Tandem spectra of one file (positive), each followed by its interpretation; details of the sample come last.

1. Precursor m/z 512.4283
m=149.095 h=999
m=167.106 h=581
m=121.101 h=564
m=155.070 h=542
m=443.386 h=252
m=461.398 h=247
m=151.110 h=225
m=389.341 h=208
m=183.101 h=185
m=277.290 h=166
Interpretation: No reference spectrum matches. Ranked ion formulas (unconfirmed): C30H58NO5+ 0.49. Retention time: 13.8 min.

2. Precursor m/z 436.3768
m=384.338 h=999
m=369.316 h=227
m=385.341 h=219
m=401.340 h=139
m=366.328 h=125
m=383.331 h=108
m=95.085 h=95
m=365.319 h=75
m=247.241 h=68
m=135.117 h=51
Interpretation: Ion formula probably C27H50NO3+. Class: Steroids and steroid derivatives. Retention time: 13.8 min.
Peak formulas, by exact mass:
- 401.340: C27H45O2+ (loss of H2O + NH3)
- 383.331: C27H43O+ (loss of 2 H2O + NH3)
- 369.316: C26H41O+ (loss of CH9NO2)
- 365.319: C27H41+ (loss of H9NO3)
- 247.241: C18H31+
- 135.117: C10H15+
- 95.085: C7H11+
Structure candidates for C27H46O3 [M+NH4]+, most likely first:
- 0.23 7alpha,25-dihydroxycholesterol, CC(CCCC(C)(C)O)C1CCC2C3C(O)C=C4CC(O)CCC4(C)C3CCC12C
- 0.12 cholest-5-ene-3beta,7alpha,26-triol, CC(CO)CCCC(C)C1CCC2C3C(O)C=C4CC(O)CCC4(C)C3CCC12C
- 0.07 7alpha,24-dihydroxycholesterol, CC(C)C(O)CCC(C)C1CCC2C3C(O)C=C4CC(O)CCC4(C)C3CCC12C
- 0.05 4beta,7alpha-dihydroxycholesterol, CC(C)CCCC(C)C1CCC2C3C(O)C=C4C(O)C(O)CCC4(C)C3CCC12C
- 0.53 other

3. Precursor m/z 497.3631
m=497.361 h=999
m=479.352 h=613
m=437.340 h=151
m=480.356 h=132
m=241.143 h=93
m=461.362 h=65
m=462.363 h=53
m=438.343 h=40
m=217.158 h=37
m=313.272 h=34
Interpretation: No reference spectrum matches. Ranked ion formulas (unconfirmed): C27H49N2O6+ 0.17. Precursor loses H2O to 479.352, C2H4O2 to 437.340. Retention time: 13.9 min.

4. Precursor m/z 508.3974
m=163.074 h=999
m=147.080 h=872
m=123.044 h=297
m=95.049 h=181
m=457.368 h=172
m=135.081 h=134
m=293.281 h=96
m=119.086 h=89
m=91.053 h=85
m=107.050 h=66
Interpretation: Likely formula C30H50O5 ([M+NH4]+, ion C30H54NO5+). Retention time: 13.8 min.
Peak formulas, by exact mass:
- 293.281: C20H37O+
- 163.074: C10H11O2+
- 147.080: C10H11O+
- 135.081: C9H11O+
- 123.044: C7H7O2+
- 119.086: C9H11+
- 107.050: C7H7O+
- 95.049: C6H7O+
- 91.053: C7H7+

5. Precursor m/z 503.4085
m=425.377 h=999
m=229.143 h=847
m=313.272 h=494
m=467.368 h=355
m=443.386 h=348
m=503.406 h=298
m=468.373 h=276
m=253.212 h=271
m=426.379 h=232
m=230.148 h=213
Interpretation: Ion formula probably C28H56NO6+. What was isolated is the M+1 isotope of that ion. Retention time: 13.7 min.

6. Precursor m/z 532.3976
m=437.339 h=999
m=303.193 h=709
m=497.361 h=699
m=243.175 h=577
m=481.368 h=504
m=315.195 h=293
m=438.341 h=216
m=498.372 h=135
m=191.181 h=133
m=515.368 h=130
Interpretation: Ion formula probably C32H54NO5+. Retention time: 13.9 min.
Peak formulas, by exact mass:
- 515.368: C32H51O5+ (loss of NH3)
- 497.361: C32H49O4+ (loss of H2O + NH3)
- 437.339: C30H45O2+ (loss of C2H9NO3)
- 315.195: C20H27O3+
- 303.193: C19H27O3+
- 243.175: C17H23O+
- 191.181: C14H23+
Structure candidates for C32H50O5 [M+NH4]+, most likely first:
- 0.10 Tsugaric acid C, C=C(C)C(O)CCC(C(=O)O)C1CCC2(C)C3=C(CCC12C)C1(C)CCC(OC(C)=O)C(C)(C)C1CC3
- 0.03 C=C(C)C1CCC2C3(C)CCC(C(CC=CC(C)(C)O)COC(C)=O)C3(C)CCC23CC13CCC(=O)O
- 0.87 other

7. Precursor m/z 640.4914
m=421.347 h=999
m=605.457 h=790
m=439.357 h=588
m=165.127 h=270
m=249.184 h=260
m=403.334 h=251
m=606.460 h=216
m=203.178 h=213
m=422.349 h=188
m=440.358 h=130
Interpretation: Ion formula probably C40H66NO5+. Retention time: 13.8 min.
Peak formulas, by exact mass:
- 605.457: C40H61O4+ (loss of H2O + NH3)
- 439.357: C30H47O2+
- 421.347: C30H45O+
- 403.334: C30H43+
- 249.184: C16H25O2+
- 203.178: C15H23+
- 165.127: C11H17O+

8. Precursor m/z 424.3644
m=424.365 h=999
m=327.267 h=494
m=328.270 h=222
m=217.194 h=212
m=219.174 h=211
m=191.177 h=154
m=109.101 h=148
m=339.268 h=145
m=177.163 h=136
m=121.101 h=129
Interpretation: Ion formula probably C30H47O+. What was isolated is the M+1 isotope of that ion. Retention time: 13.7 min.

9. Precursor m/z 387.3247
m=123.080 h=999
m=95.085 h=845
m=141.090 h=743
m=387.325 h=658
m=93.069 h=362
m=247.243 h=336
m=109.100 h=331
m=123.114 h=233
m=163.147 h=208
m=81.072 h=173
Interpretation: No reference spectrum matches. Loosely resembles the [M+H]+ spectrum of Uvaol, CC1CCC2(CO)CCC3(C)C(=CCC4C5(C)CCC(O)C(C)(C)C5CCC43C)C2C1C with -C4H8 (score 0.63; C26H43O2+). Ranked ion formulas (unconfirmed): C26H43O2+ 0.82; C21H43N2O4+ 0.10. Under C26H43O2+: assigned ions: 247.243 C18H31+, 163.147 C12H19+, 141.090 C8H13O2+, 123.080 C8H11O+, 109.100 C8H13+, 95.085 C7H11+, 93.069 C7H9+. Retention time: 13.8 min.

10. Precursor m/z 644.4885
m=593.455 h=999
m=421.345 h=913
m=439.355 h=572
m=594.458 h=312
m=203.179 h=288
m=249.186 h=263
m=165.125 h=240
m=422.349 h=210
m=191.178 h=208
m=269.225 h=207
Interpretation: Ion formula probably C39H66NO6+. Retention time: 13.9 min.
Peak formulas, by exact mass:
- 439.355: C30H47O2+
- 421.345: C30H45O+
- 269.225: C20H29+
- 249.186: C16H25O2+
- 203.179: C15H23+
- 191.178: C14H23+
- 165.125: C11H17O+

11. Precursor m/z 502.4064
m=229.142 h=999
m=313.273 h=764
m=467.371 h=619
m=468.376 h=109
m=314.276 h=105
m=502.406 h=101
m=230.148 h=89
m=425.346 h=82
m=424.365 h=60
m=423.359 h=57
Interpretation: Ion formula probably C28H56NO6+. Retention time: 13.7 min.
Peak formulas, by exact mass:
- 502.406: C28H56NO6+ (precursor)
- 467.371: C28H51O5+ (loss of H2O + NH3)
- 313.273: C19H37O3+
- 229.142: C12H21O4+

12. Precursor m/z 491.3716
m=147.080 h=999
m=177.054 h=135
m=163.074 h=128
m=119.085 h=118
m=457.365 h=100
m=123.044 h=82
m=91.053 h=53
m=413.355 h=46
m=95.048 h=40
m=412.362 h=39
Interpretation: Ion formula probably C30H51O5+. Retention time: 13.9 min.
Peak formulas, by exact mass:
- 177.054: C10H9O3+
- 163.074: C10H11O2+
- 147.080: C10H11O+
- 123.044: C7H7O2+
- 119.085: C9H11+
- 95.048: C6H7O+
- 91.053: C7H7+

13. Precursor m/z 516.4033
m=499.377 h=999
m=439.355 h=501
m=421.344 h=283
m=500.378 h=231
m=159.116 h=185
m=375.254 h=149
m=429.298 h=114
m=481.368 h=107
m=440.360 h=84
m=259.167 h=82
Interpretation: Ion formula probably C32H54NO4+. Retention time: 13.7 min.
Peak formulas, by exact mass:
- 499.377: C32H51O4+ (loss of NH3)
- 481.368: C32H49O3+ (loss of H2O + NH3)
- 439.355: C30H47O2+ (loss of C2H7NO2)
- 429.298: C27H41O4+ (loss of C5H13N)
- 421.344: C30H45O+ (loss of C2H9NO3)
- 375.254: C23H35O4+
- 259.167: C17H23O2+
- 159.116: C12H15+

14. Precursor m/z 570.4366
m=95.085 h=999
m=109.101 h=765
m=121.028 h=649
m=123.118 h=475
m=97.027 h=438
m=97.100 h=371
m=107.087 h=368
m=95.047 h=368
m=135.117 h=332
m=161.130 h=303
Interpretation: Ion formula probably C32H60NO7+. This scan alone may not settle the call. Retention time: 13.8 min.
Peak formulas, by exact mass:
- 135.117: C10H15+
- 123.118: C9H15+
- 121.028: C7H5O2+
- 109.101: C8H13+
- 107.087: C8H11+
- 97.100: C7H13+
- 97.027: C5H5O2+
- 95.085: C7H11+

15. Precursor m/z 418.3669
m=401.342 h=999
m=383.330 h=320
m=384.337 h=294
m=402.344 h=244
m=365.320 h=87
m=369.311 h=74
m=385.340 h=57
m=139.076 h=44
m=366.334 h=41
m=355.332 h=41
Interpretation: Likely formula C27H44O2 ([M+NH4]+, ion C27H48NO2+). Class: Steroids and steroid derivatives. Retention time: 13.9 min.
Peak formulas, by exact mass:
- 401.342: C27H45O2+ (loss of NH3)
- 383.330: C27H43O+ (loss of H2O + NH3)
- 369.311: C26H41O+ (loss of CH7NO)
- 366.334: C23H44NO2+ (loss of C4H4)
- 365.320: C27H41+ (loss of 2 H2O + NH3)
- 355.332: C26H43+ (loss of CH5NO2)
- 139.076: C8H11O2+
Structure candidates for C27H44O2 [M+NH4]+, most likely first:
- 0.30 7-Oxocholesterol, CC(C)CCCC(C)C1CCC2C3C(=O)C=C4CC(O)CCC4(C)C3CCC12C
- 0.11 CC(C)CCCC(C)C1CCC2C3CC(O)C4=CC(=O)CCC4(C)C3CCC12C
- 0.06 CC(C)CCCC(C)C1CCC2C3CCC45OC4C(=O)CCC5(C)C3CCC12C
- 0.03 CC(C)CCCC(C)C1CCC2C3CC(O)=C4CC5OC5CC4(C)C3CCC12C
- 0.50 other

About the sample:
Organism: Euphorbia milii
Acquired on: Maxis II q-TOF
Preparation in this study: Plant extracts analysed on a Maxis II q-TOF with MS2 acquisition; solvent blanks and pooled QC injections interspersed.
Project: Various plant parts
Accession: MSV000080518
